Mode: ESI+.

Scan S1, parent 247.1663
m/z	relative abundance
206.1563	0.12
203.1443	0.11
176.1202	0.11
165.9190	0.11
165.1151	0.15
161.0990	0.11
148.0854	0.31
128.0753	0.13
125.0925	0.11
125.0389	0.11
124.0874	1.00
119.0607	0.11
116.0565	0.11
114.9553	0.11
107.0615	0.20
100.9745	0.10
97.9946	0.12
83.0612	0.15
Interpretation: Tentative composition C12H19N6+. tR 430 s.

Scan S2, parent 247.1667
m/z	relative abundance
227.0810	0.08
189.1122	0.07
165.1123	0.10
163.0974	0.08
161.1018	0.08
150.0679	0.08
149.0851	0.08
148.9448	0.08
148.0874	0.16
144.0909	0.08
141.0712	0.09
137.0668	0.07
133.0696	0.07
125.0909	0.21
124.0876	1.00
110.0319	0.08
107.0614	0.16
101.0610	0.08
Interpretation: Ion formula C12H19N6+; adduct and structure open. This scan alone may not settle the call. tR 495 s.
Peak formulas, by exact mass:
- 107.0614: C6H7N2+
- 124.0876: C6H10N3+
- 148.0874: C8H10N3+ (C4H9N3 lost)
- 163.0974: C8H11N4+ (C4H8N2 lost)
- 165.1123: C8H13N4+ (C4H6N2 lost)
- 189.1122: C10H13N4+ (C2H6N2 lost)

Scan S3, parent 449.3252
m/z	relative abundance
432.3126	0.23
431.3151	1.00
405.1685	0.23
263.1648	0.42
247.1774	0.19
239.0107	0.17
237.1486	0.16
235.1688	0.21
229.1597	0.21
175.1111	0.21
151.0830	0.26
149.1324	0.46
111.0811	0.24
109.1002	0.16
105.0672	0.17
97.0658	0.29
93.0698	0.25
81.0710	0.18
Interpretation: Tentative composition C27H45O5+. tR 403 s.
Structure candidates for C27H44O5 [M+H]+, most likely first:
- CCCCCCCCC=CCCCCCCCC=C1CC(C=CC(=O)OC)(CO)OC1=O (0.23)
- stolonoxide B, C=CCCCC=CC=CCCCCCCCCC1CCC(C2CCC(CC(=O)O)OO2)O1 (0.05)
- something else (0.72)
Peak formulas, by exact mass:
- 81.0710: C6H9+
- 93.0698: C7H9+
- 97.0658: C6H9O+
- 109.1002: C8H13+
- 111.0811: C7H11O+
- 149.1324: C11H17+
- 175.1111: C12H15O+
- 229.1597: C16H21O+
- 235.1688: C15H23O2+
- 237.1486: C14H21O3+
- 263.1648: C16H23O3+
- 431.3151: C27H43O4+ (H2O lost)

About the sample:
Organisms in the study include: Homo sapiens, Rattus norvegicus
Acquired on: maXis
Preparation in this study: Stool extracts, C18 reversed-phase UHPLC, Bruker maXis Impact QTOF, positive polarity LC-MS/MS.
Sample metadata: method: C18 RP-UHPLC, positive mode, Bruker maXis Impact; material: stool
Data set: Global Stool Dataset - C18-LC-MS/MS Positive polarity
